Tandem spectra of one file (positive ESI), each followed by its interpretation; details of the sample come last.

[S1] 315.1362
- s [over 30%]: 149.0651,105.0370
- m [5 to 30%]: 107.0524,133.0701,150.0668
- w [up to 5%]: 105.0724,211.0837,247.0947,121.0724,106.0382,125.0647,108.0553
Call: Best ion formula, uncertain: C16H24ClO4+. This ion alone may not settle the call. Some main peaks are unassigned, so the spectrum may be mixed. RT = 4.2 min

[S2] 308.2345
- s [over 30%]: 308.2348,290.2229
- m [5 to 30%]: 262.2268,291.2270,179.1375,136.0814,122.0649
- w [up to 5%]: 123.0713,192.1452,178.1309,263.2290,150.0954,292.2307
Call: Ranked ion formulas (unconfirmed): C17H30N3O2+ (33% of fragment height). If right, neutral C17H29N3O2, [M+H]+. Under C17H30N3O2+: peaks explained: 290.2229 C17H28N3O+, 262.2268 C16H28N3+. Precursor loses H2O to 290.2229, CH2O2 to 262.2268. RT = 4.2 min

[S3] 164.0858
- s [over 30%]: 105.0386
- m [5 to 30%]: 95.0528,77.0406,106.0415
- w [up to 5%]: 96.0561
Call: Ranked ion formulas (unconfirmed): C5H14N3OS+ (67% of fragment height). RT = 4.5 min

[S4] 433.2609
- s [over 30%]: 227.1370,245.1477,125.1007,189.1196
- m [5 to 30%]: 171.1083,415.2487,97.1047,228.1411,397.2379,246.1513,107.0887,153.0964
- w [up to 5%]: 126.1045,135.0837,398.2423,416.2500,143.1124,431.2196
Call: Precursor loses H2O to 415.2487, 2 H2O to 397.2379. RT = 4.8 min

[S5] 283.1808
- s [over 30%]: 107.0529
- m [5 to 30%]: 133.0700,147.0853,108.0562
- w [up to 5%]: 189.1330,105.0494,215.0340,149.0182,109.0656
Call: Ranked ion formulas (unconfirmed): C10H27N4O3S+ (95% of fragment height). RT = 4.9 min

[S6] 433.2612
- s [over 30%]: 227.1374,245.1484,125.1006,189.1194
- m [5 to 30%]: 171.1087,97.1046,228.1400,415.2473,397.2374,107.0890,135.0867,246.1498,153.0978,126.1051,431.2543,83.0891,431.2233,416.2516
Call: Precursor loses H2O to 415.2473, 2 H2O to 397.2374. RT = 4.9 min

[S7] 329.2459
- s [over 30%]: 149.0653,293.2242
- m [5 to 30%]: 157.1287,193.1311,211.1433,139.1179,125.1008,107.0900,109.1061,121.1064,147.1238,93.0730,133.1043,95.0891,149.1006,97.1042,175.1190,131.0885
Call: Precursor loses 2 H2O to 293.2242. RT = 5.0 min

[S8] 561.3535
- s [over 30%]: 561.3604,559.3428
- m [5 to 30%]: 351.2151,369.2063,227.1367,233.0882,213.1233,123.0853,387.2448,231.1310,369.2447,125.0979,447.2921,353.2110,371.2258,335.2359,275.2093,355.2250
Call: Ranked ion formulas (unconfirmed): C31H49N2O7+ (91% of fragment height). By mass alone: 125.0979 C8H13O+. RT = 5.6 min

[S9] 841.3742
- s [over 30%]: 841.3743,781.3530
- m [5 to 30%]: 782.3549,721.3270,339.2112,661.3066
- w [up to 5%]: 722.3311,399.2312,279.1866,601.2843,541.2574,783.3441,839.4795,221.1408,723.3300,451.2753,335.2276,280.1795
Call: Precursor loses C2H4O2 to 781.3530, C6H12O6 to 661.3066. RT = 5.7 min

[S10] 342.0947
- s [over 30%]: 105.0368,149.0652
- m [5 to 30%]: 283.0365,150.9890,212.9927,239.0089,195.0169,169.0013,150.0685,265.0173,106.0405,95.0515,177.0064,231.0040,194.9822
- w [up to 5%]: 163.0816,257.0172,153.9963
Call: Not annotated. RT = 6.0 min

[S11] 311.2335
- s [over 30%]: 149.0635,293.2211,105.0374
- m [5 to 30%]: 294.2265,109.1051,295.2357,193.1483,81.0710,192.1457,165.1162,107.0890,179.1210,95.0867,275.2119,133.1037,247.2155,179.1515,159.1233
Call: Precursor loses H2O to 293.2211. By mass alone: 95.0867 C7H11+, 81.0710 C6H9+. RT = 6.3 min

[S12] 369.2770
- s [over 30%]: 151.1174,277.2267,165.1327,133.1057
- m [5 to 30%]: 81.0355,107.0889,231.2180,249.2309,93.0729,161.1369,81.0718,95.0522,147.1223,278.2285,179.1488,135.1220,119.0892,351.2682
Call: Precursor loses H2O to 351.2682. By mass alone: 81.0718 C6H9+, 81.0355 C5H5O+. RT = 6.4 min

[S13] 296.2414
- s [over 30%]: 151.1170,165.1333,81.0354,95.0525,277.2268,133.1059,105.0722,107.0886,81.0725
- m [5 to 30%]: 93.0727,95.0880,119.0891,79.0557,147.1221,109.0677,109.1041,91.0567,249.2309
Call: By mass alone: 81.0354 C5H5O+, 79.0557 C6H7+. RT = 6.8 min

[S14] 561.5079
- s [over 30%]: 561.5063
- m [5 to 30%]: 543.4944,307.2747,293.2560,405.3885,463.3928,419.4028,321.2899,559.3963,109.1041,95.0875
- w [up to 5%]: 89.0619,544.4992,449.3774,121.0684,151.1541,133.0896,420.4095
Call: Precursor loses H2O to 543.4944. By mass alone: 95.0875 C7H11+. RT = 6.8 min

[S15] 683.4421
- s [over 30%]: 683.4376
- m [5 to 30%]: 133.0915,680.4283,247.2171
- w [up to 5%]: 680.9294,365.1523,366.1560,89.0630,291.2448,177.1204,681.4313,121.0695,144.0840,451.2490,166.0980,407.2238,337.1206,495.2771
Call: Best ion formula, uncertain: C35H64NaO11+. A better scan would help confirm this. RT = 6.9 min

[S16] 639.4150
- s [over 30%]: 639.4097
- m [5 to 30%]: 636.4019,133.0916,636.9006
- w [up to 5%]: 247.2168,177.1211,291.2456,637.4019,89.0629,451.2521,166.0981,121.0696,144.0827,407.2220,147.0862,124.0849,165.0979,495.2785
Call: Best ion formula, uncertain: C33H60NaO10+. A better scan would help confirm this. RT = 7.0 min

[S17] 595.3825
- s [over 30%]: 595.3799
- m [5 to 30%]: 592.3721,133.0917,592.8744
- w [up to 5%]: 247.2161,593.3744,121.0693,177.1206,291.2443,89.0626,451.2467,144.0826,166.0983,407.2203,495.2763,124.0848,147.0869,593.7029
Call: Best ion formula, uncertain: C31H56NaO9+. A better scan would help confirm this. RT = 7.0 min

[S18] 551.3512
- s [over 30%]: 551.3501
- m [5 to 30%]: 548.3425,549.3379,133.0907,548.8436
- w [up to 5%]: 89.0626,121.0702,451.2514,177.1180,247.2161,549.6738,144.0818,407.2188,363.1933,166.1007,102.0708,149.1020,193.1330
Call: Best ion formula, uncertain: C29H52NaO8+. This ion alone may not settle the call. RT = 7.0 min

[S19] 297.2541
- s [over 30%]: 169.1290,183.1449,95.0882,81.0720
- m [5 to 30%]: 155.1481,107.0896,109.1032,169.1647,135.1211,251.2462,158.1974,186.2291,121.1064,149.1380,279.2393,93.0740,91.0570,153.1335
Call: By mass alone: 109.1032 C8H13+. RT = 7.0 min

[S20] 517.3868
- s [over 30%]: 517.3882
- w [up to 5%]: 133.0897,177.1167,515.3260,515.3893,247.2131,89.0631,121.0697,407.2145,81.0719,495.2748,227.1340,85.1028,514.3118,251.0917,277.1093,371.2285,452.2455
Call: By mass alone: 85.1028 C6H13+, 81.0719 C6H9+. RT = 7.1 min

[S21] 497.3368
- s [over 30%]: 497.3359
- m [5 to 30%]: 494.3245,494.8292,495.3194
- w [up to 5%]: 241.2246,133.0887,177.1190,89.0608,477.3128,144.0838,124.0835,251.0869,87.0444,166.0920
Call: By mass alone: 89.0608 C4H9O2+, 87.0444 C4H7O2+. Possible markers: 89.0608 (polyethylene glycol unit). RT = 7.1 min

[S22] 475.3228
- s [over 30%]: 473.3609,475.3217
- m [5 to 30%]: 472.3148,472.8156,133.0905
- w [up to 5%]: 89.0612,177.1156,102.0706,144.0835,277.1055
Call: Best ion formula, uncertain: C27H43N2O5+. The call may need more than this one scan. Some main peaks are unassigned, so the spectrum may be mixed. RT = 7.2 min

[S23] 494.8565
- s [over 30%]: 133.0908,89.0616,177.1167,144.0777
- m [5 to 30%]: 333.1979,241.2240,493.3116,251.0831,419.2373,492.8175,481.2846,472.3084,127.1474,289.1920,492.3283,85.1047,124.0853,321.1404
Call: By mass alone: 127.1474 C9H19+, 89.0616 C4H9O2+. Possible markers: 89.0616 (polyethylene glycol unit). RT = 7.2 min

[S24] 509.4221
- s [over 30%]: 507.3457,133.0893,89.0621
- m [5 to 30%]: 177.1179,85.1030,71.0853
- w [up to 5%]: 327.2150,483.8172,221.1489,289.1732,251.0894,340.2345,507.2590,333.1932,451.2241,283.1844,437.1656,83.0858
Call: By mass alone: 85.1030 C6H13+, 71.0853 C5H11+. RT = 7.3 min

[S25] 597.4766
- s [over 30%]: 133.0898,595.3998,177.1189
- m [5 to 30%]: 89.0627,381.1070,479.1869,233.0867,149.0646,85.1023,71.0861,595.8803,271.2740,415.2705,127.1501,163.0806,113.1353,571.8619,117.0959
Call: By mass alone: 127.1501 C9H19+, 85.1023 C6H13+, 71.0861 C5H11+. RT = 7.3 min

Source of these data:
Source: Homo sapiens
MS platform: maXis
Preparation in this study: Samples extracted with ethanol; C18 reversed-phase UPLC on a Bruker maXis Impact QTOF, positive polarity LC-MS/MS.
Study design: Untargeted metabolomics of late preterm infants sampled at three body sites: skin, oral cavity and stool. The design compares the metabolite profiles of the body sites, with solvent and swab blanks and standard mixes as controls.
Material: skin swab
Method: C18 RP-UPLC maXis Impact positive mode
Clinical group: healthy late preterm infant
Accession: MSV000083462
